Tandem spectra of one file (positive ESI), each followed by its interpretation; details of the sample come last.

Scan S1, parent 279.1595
279.1570:55[C16H23O4+ (precursor)] 149.0236:999[C8H5O3+]
Interpretation: C16H23O4+; most likely C16H22O4 as [M+H]+. No structure assigned. Likely class: Benzene and substituted derivatives. Confidence 0.77. Observed at 17.6 min.
Candidates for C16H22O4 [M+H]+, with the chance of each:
- Dibutyl phthalate, CCCCOC(=O)c1ccccc1C(=O)OCCCC 0.35
- Diisobutyl phthalate, CC(C)COC(=O)c1ccccc1C(=O)OCC(C)C 0.07
- Octyl hydrogen phthalate, CCCCCCCCOC(=O)c1ccccc1C(=O)O 0.07
- something else 0.51

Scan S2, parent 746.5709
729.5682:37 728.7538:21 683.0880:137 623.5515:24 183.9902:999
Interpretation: Tentative composition C41H81NO8P+. This scan alone may not settle the call. Observed at 19.5 min.

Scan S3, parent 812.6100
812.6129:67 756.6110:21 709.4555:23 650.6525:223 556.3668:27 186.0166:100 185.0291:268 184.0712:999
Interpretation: The ion is C46H85NO8P+. The selected precursor is its M+2 isotope peak. Observed at 20.0 min.

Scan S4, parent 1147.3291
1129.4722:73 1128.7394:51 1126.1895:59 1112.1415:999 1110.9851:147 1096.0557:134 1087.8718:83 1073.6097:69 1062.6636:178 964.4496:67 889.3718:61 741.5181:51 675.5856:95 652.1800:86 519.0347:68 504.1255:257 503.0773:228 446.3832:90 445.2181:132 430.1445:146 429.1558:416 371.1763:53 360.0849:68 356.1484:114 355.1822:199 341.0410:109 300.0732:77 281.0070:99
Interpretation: Tentative composition C54H60NaO26+. Observed at 21.4 min.

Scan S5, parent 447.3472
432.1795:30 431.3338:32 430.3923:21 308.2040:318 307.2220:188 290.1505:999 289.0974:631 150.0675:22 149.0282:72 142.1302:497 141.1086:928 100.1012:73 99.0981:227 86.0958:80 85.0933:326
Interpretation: Tentative composition C28H47O4+. Some main peaks are unassigned, so the spectrum may be mixed. Observed at 21.4 min.

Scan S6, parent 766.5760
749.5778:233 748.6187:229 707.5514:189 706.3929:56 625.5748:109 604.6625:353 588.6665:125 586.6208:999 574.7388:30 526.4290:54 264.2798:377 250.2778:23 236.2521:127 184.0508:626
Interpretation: Tentative composition C44H81NO7P+. This scan alone may not settle the call. Some main peaks are unassigned, so the spectrum may be mixed. Observed at 19.7 min.

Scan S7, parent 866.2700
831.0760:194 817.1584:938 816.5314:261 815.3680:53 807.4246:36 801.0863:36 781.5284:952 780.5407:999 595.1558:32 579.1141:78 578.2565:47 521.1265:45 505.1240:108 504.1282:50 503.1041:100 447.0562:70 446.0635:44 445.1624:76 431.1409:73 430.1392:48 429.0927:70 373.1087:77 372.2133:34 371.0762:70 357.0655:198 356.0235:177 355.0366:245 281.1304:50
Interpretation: Likely siloxane background ion. This scan alone may not settle the call. Confidence 0.93. Observed at 18.8 min.

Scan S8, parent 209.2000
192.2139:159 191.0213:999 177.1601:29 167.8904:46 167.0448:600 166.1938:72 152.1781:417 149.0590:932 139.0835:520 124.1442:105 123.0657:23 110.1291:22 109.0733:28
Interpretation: Likely siloxane background ion. This scan alone may not settle the call. Confidence 0.93. Observed at 22.9 min.

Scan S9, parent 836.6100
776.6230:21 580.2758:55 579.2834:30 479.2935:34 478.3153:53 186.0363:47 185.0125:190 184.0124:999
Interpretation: Tentative composition C48H85NO8P+. The selected precursor is its M+2 isotope peak. Observed at 20.1 min.

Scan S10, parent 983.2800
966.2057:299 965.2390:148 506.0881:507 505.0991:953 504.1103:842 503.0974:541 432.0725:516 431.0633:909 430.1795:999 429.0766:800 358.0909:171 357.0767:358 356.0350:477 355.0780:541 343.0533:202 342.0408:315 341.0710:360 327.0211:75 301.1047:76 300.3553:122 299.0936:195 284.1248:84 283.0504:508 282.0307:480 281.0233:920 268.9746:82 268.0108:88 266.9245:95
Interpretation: Likely siloxane background ion. This scan alone may not settle the call. Confidence 0.93. Observed at 24.6 min.

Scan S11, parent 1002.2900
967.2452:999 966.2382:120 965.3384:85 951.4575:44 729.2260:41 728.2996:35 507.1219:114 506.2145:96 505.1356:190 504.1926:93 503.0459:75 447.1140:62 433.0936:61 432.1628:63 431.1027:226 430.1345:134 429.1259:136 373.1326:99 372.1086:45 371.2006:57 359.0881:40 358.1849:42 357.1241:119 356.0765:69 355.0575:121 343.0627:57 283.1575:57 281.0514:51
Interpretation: Likely siloxane background ion. This scan alone may not settle the call. Confidence 0.93. Observed at 19.0 min.

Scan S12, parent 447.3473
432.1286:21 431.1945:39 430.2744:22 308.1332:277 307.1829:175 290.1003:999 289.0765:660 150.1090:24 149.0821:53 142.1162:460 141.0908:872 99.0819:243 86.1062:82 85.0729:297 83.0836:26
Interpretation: Tentative composition C28H47O4+. Some main peaks are unassigned, so the spectrum may be mixed. Observed at 18.8 min.

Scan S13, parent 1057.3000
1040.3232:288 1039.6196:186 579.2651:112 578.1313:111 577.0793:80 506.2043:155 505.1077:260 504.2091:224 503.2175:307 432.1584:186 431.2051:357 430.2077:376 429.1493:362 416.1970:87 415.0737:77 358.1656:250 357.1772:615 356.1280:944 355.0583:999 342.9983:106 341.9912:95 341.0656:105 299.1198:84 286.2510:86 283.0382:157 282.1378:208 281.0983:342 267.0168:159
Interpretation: Likely siloxane background ion. This scan alone may not settle the call. Confidence 0.93. Observed at 25.0 min.

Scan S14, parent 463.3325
463.3335:996[C30H43N2O2+ (precursor)] 445.3230:42[C30H41N2O+] 364.2111:36 363.2077:137[C23H27N2O2+] 351.2076:999[C22H27N2O2+] 350.2003:886[C22H26N2O2+•] 251.0824:480[C15H11N2O2+] 239.0823:156[C14H11N2O2+]
Interpretation: Tentatively 1,4-bis(octylamino)anthracene-9,10-dione, CCCCCCCCNc1ccc(NCCCCCCCC)c2c1C(=O)c1ccccc1C2=O or a related isomer (C30H42N2O2, [M+H]+). Confidence 0.53. Observed at 17.9 min.
Candidates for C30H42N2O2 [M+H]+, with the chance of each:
- 1,4-bis(octylamino)anthracene-9,10-dione, CCCCCCCCNc1ccc(NCCCCCCCC)c2c1C(=O)c1ccccc1C2=O 0.26
- 1,4-bis(2-ethylhexylamino)anthracene-9,10-dione, CCCCC(CC)CNc1ccc(NCC(CC)CCCC)c2c1C(=O)c1ccccc1C2=O 0.26
- something else 0.48

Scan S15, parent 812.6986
794.6949:50 753.5945:34 650.6504:27 632.6352:999[C42H82NO2+] 629.6052:32 614.6265:64[C42H80NO+] 366.3745:27 302.3059:75[C18H40NO2+] 284.2955:232[C18H38NO+] 266.2851:101[C18H36N+] 184.0740:70
Interpretation: Tentatively the lipid HexCer 42:1;O2 (C48H93NO8, [M+H]+). Confidence 0.62. Observed at 23.6 min.

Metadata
Instrument: LTQ Velos ETD
Method: LC-MS/MS lipidomics, positive mode
Run type: pooled QC
Data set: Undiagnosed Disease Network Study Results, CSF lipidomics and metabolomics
